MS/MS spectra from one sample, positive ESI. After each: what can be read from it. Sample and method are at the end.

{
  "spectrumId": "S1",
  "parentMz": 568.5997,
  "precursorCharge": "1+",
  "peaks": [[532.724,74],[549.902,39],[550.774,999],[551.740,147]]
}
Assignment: Tentative composition C37H78NO2+. A better scan would help confirm this. Elutes at 56.4 min.

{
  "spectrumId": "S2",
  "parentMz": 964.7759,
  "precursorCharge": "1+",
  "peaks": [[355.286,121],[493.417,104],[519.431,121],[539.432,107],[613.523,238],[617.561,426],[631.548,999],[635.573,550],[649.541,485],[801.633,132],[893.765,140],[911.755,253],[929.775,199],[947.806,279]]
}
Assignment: Tentative composition C57H106NO10+. Class: Glycerolipids. A better scan would help confirm this. (p = 0.90). Elutes at 56.1 min.

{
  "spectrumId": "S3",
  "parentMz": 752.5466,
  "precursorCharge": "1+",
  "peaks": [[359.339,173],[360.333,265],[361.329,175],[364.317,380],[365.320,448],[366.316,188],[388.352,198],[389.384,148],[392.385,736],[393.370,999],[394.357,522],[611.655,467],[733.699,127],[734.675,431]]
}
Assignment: Composition C43H77NO7P+; not identified further. What was isolated is the M+2 isotope of that ion. Elutes at 56.5 min.

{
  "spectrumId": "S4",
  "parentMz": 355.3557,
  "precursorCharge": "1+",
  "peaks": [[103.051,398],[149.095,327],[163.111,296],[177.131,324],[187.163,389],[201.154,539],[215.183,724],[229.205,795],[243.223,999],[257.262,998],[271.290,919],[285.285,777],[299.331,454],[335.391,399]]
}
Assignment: Composition C23H47O2+; not identified further. A better scan would help confirm this. Some main peaks are unassigned, so the spectrum may be mixed. Elutes at 56.3 min.

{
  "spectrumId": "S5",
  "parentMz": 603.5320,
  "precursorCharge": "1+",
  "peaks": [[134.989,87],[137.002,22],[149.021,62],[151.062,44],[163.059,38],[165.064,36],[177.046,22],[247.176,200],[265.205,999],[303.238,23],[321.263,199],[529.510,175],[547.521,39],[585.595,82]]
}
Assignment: Composition C39H71O4+; not identified further. A better scan would help confirm this. Some main peaks are unassigned, so the spectrum may be mixed. Elutes at 56.3 min.

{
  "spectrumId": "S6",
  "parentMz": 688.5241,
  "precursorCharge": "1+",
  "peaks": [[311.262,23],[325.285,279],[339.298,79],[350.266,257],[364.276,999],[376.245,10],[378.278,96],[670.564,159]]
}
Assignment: Likely formula C38H74NO7P ([M+H]+, ion C38H75NO7P+). Class: Glycerophospholipids. A better scan would help confirm this. (p = 0.93). Elutes at 56.3 min.

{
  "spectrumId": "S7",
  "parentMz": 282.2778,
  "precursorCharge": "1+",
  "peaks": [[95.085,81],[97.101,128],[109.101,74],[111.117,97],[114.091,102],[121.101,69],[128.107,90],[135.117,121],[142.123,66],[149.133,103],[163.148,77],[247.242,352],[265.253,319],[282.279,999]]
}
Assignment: Neutral losses: NH3 to 265.253, H2O + NH3 to 247.242. Tentatively the lipid FA 18:1 amide (C18H35NO, [M+H]+). (p = 0.61). Elutes at 56.5 min.

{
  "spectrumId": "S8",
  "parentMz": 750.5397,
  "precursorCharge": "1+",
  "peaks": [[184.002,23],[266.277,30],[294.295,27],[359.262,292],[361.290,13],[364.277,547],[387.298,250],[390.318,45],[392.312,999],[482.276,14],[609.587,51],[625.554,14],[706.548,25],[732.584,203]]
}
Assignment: Tentative composition C43H77NO7P+. Elutes at 56.5 min.

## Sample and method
Species: Homo sapiens
Instrument: LTQ Orbitrap Velos
Method: lipidomics, positive mode
Time: 18 hours
Material: Calu-3 2B4 cells
Treatment: MERS-CoV expressing RFP infection
Title: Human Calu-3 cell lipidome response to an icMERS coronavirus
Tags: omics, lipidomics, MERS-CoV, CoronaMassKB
